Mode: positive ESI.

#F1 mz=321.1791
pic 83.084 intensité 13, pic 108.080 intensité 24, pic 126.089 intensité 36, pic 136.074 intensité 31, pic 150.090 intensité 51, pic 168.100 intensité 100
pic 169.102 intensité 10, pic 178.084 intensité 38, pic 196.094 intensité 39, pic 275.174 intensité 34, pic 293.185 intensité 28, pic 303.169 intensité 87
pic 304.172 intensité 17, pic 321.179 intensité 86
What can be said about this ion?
Ion C17H25N2O4+, likely [M+H]+ of C17H24N2O4; structure open. Eluted at 3.5 min.

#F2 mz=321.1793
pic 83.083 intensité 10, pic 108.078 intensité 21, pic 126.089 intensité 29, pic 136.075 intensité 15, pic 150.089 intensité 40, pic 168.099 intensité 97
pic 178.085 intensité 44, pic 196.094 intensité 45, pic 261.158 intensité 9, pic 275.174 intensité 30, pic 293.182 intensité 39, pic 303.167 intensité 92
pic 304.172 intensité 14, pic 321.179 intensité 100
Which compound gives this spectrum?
Ion formula C17H25N2O4+; adduct and structure open. A better scan would help confirm this. Eluted at 3.6 min.

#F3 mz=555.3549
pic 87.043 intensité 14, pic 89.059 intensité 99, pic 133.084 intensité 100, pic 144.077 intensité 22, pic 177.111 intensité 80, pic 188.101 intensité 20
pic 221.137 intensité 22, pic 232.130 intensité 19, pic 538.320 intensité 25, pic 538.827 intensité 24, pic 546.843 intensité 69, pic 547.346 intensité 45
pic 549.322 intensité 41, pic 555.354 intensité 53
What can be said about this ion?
Ion formula probably C30H51O9+. A better scan would help confirm this. Much of the strong signal is not assigned to this ion. Eluted at 3.6 min.

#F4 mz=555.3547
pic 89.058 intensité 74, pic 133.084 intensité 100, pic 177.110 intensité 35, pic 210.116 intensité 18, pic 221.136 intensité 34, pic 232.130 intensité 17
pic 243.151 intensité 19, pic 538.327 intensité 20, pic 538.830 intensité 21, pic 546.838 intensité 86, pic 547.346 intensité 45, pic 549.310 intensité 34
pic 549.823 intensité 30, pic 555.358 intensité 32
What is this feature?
Ion formula probably C30H51O9+. A better scan would help confirm this. Much of the strong signal is not assigned to this ion. Eluted at 3.6 min.

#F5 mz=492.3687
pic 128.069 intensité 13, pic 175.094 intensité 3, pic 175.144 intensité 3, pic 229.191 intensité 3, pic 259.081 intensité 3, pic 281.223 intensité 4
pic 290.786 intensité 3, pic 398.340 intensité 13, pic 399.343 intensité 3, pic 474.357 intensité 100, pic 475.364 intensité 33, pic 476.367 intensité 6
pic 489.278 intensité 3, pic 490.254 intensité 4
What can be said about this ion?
Ion C29H50NO5+, likely [M+H]+ of C29H49NO5; structure open. Eluted at 3.6 min.
Peaks: 475.364 C29H49NO4+• | 474.357 C29H48NO4+ (H2O lost) | 398.340 C27H44NO+ (C2H6O4 lost)

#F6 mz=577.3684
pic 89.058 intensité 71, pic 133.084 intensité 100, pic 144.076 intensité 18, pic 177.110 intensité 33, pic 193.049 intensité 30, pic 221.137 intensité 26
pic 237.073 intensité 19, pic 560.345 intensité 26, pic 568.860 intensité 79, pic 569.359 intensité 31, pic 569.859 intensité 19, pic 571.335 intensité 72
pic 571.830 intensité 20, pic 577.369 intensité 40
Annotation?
Small ions: 144.076 C5H10N3O2+. Eluted at 3.6 min.

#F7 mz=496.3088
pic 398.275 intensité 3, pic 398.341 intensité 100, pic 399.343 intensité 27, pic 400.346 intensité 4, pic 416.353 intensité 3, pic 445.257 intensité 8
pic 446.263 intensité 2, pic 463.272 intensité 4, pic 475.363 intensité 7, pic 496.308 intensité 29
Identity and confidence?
Ion formula probably C27H46NO5S+. Eluted at 3.6 min.
Peaks: 496.308 C27H46NO5S+ precursor | 398.341 C27H44NO+ (H2O4S lost)

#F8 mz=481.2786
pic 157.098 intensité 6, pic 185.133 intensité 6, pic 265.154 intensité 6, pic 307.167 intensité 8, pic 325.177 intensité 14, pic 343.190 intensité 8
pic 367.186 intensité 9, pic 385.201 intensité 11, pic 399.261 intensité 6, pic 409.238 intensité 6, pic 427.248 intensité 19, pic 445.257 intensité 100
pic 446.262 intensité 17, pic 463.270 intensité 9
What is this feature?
Ion formula probably C26H41O8+. Eluted at 3.6 min.
Peaks: 463.270 C26H39O7+ (H2O lost) | 445.257 C26H37O6+ (2 H2O lost) | 427.248 C26H35O5+ (3 H2O lost) | 409.238 C26H33O4+ (H8O4 lost) | 385.201 C23H29O5+ (C3H12O3 lost) | 185.133 C14H17+

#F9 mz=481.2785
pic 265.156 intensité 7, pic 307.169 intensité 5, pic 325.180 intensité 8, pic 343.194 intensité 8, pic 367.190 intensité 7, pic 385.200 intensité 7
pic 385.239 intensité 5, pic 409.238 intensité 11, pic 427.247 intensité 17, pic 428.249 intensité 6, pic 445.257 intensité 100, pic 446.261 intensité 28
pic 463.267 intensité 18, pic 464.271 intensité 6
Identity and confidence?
Ion formula probably C26H41O8+. Eluted at 3.6 min.
Peaks: 463.267 C26H39O7+ (H2O lost) | 445.257 C26H37O6+ (2 H2O lost) | 427.247 C26H35O5+ (3 H2O lost) | 409.238 C26H33O4+ (H8O4 lost) | 385.200 C23H29O5+ (C3H12O3 lost) | 367.190 C23H27O4+

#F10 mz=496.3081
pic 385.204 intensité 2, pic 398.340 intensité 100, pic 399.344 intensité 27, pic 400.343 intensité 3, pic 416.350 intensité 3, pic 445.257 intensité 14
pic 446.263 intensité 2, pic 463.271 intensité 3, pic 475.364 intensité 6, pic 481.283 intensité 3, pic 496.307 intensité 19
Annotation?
Ion formula probably C27H46NO5S+. Eluted at 3.6 min.
Peaks: 496.307 C27H46NO5S+ precursor | 398.340 C27H44NO+ (H2O4S lost)

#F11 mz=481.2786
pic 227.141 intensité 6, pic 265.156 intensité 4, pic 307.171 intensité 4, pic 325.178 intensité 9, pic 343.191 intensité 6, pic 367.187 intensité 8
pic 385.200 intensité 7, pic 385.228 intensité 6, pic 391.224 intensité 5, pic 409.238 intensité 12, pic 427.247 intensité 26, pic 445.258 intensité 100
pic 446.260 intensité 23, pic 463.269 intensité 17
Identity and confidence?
Ion formula probably C26H41O8+. Eluted at 3.7 min.
Peaks: 463.269 C26H39O7+ (H2O lost) | 445.258 C26H37O6+ (2 H2O lost) | 427.247 C26H35O5+ (3 H2O lost) | 409.238 C26H33O4+ (H8O4 lost) | 391.224 C26H31O3+ (H10O5 lost) | 385.200 C23H29O5+ (C3H12O3 lost) | 367.187 C23H27O4+

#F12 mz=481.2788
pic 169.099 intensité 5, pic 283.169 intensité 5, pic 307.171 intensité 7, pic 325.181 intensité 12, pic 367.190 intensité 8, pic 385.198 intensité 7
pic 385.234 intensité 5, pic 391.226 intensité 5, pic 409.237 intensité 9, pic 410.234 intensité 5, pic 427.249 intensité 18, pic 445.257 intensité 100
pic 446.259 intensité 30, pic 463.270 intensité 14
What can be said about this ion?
Ion formula probably C26H41O8+. Eluted at 3.7 min.
Peaks: 463.270 C26H39O7+ (H2O lost) | 445.257 C26H37O6+ (2 H2O lost) | 427.249 C26H35O5+ (3 H2O lost) | 409.237 C26H33O4+ (H8O4 lost) | 391.226 C26H31O3+ (H10O5 lost) | 385.234 C24H33O4+ (C2H8O4 lost) | 385.198 C23H29O5+ (C3H12O3 lost) | 367.190 C23H27O4+

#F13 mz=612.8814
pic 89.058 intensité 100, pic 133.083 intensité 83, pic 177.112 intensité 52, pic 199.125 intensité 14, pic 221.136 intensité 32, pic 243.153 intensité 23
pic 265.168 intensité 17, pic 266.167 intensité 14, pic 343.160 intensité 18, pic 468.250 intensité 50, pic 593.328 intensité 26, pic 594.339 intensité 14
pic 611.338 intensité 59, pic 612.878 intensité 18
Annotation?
Not annotated. Eluted at 3.7 min.

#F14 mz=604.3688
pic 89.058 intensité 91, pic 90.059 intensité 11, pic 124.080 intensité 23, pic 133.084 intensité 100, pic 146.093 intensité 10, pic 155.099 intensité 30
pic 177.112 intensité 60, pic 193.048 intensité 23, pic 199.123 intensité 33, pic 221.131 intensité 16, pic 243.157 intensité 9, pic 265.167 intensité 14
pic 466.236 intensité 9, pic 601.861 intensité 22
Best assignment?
Ion formula C30H54NO11+; adduct and structure open. A better scan would help confirm this. Much of the strong signal is not assigned to this ion. Eluted at 3.7 min.

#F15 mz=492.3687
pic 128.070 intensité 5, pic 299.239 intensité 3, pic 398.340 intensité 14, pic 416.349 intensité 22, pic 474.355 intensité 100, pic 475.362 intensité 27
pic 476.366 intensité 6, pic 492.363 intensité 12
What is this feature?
Ion C29H50NO5+, likely [M+H]+ of C29H49NO5; structure open. Eluted at 3.7 min.
Peaks: 474.355 C29H48NO4+ (H2O lost) | 398.340 C27H44NO+ (C2H6O4 lost) | 128.070 C6H10NO2+

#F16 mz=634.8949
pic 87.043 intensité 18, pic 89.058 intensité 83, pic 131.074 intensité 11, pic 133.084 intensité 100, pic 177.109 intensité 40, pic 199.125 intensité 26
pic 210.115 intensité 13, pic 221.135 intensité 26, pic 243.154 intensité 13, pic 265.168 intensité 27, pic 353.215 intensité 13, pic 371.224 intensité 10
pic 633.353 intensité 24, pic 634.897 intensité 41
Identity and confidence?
Small ions: 87.043 C4H7O2+. Eluted at 3.7 min.

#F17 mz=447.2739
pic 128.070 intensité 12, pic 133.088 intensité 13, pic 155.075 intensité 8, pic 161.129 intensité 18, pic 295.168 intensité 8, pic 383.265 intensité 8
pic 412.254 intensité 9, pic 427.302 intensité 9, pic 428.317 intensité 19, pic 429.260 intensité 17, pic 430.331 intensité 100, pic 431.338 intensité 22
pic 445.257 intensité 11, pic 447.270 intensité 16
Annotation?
Ion formula probably C26H39O6+. A better scan would help confirm this. Much of the strong signal is not assigned to this ion. Eluted at 3.7 min.

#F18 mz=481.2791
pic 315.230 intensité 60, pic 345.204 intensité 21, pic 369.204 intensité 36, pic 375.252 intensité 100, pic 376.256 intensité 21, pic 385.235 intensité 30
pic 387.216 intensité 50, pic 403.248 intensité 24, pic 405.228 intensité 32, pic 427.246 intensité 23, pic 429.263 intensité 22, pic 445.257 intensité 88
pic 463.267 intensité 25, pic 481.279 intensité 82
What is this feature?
Ion C26H41O8+, likely [M+H]+ of C26H40O8; structure open. Eluted at 3.7 min.
Peaks: 481.279 C26H41O8+ precursor | 463.267 C26H39O7+ (H2O lost) | 445.257 C26H37O6+ (2 H2O lost) | 427.246 C26H35O5+ (3 H2O lost) | 405.228 C23H33O6+ (C3H8O2 lost) | 403.248 C24H35O5+ (C2H6O3 lost) | 387.216 C23H31O5+ (C3H10O3 lost) | 385.235 C24H33O4+ (C2H8O4 lost) | 375.252 C23H35O4+ | 369.204 C23H29O4+ | 345.204 C21H29O4+ | 315.230 C21H31O2+

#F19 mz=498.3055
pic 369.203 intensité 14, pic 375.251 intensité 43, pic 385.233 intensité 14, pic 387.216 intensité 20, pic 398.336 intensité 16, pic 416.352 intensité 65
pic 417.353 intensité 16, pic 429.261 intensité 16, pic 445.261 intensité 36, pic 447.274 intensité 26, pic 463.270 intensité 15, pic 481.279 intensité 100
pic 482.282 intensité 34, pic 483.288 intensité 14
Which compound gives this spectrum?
Ion formula probably C26H44NO8+. A better scan would help confirm this. Eluted at 3.7 min.

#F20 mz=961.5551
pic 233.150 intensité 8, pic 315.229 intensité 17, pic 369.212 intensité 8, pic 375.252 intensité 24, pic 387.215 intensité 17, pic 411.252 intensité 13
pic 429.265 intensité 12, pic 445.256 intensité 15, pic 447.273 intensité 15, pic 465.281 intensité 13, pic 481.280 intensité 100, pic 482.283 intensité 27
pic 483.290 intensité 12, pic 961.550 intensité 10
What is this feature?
Ion formula probably C52H81O16+. Eluted at 3.7 min.
Peaks: 961.550 C52H81O16+ precursor | 483.290 C33H39O3+ | 481.280 C26H41O8+ | 465.281 C26H41O7+ | 447.273 C26H39O6+ | 445.256 C26H37O6+ | 429.265 C26H37O5+ | 411.252 C26H35O4+ | 387.215 C23H31O5+ | 375.252 C23H35O4+ | 369.212 C16H33O9+

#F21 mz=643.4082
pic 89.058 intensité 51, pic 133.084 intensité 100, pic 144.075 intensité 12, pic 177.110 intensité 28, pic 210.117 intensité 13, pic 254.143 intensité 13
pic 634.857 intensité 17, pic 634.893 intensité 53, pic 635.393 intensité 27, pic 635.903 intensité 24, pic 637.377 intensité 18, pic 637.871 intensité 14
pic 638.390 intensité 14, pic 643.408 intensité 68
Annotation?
Ion formula probably C34H59O11+. A better scan would help confirm this. Much of the strong signal is not assigned to this ion. Eluted at 3.7 min.

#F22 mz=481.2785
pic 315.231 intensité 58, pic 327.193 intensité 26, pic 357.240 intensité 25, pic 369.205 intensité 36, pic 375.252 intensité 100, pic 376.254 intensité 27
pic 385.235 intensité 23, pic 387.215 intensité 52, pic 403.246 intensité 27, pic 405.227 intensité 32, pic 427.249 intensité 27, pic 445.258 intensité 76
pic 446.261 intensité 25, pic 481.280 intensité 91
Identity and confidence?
Ion C26H41O8+, likely [M+H]+ of C26H40O8; structure open. Eluted at 3.7 min.
Peaks: 481.280 C26H41O8+ precursor | 445.258 C26H37O6+ (2 H2O lost) | 427.249 C26H35O5+ (3 H2O lost) | 405.227 C23H33O6+ (C3H8O2 lost) | 403.246 C24H35O5+ (C2H6O3 lost) | 387.215 C23H31O5+ (C3H10O3 lost) | 385.235 C24H33O4+ (C2H8O4 lost) | 375.252 C23H35O4+ | 369.205 C23H29O4+ | 357.240 C23H33O3+ | 315.231 C21H31O2+

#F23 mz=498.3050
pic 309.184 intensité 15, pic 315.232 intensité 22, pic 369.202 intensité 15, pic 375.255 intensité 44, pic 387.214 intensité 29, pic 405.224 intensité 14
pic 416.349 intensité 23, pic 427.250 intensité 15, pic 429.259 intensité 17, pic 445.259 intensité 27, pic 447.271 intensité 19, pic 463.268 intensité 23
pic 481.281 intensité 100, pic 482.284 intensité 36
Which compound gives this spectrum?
Ion C26H44NO8+, likely [M+NH4]+ of C26H40O8; structure open. Eluted at 3.7 min.
Peaks: 481.281 C26H41O8+ (NH3 lost) | 463.268 C26H39O7+ (H2O + NH3 lost) | 445.259 C26H37O6+ (2 H2O + NH3 lost) | 405.224 C23H33O6+ (C3H11NO2 lost) | 387.214 C23H31O5+ | 315.232 C21H31O2+

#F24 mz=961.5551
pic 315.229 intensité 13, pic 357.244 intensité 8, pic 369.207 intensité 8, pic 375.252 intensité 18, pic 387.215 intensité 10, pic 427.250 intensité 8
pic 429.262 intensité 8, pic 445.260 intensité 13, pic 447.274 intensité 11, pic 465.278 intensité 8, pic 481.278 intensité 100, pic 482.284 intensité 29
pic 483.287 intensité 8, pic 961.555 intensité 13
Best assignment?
Ion formula probably C52H81O16+. Eluted at 3.7 min.
Peaks: 961.555 C52H81O16+ precursor | 481.278 C26H41O8+ | 465.278 C33H37O2+ | 447.274 C26H39O6+ | 445.260 C26H37O6+ | 429.262 C26H37O5+ | 387.215 C23H31O5+ | 375.252 C23H35O4+ | 369.207 C23H29O4+ | 315.229 C21H31O2+

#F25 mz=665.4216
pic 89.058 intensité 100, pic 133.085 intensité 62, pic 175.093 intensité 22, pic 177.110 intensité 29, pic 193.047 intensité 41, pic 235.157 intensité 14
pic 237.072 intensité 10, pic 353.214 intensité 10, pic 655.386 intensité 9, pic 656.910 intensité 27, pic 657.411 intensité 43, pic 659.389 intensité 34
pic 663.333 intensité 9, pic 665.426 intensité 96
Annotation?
Ion formula probably C32H66KO11+. A better scan would help confirm this. Much of the strong signal is not assigned to this ion. Eluted at 3.7 min.

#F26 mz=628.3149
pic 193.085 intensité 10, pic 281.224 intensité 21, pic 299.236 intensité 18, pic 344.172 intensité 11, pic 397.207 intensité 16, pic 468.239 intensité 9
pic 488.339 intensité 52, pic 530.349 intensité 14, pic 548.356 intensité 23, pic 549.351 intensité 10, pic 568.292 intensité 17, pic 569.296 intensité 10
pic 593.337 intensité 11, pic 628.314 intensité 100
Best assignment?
Neutral losses: C2H4O2 to 568.292, SO3 to 548.356. Eluted at 3.8 min.

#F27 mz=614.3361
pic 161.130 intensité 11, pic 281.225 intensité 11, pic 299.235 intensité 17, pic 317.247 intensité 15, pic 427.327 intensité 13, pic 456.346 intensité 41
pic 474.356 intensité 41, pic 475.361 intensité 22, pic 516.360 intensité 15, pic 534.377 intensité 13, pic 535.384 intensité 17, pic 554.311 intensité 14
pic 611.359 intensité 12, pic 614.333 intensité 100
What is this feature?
Neutral losses: SO3 to 534.377, H3PO4 to 516.360. Eluted at 3.8 min.

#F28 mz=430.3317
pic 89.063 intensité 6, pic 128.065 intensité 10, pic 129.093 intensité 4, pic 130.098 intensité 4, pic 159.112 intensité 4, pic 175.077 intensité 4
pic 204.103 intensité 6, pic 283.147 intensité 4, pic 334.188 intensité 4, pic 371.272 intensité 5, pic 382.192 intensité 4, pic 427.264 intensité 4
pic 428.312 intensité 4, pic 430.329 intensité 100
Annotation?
Ion formula probably C27H44NO3+. Eluted at 3.8 min.

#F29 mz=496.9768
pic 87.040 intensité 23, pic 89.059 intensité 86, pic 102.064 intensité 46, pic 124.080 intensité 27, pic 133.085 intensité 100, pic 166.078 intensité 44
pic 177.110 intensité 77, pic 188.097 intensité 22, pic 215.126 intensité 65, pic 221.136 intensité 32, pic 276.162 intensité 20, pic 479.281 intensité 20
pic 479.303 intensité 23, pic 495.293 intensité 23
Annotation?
Small ions: 89.059 C4H9O2+. Eluted at 3.8 min.

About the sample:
Species: Homo sapiens
MS platform: maXis impact HD
Study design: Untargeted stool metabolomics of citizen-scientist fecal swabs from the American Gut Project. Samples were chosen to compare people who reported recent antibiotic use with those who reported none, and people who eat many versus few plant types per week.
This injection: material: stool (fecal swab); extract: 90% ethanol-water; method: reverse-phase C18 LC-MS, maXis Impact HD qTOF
Dataset: American Gut Phase 1 - Metabolomics
Repository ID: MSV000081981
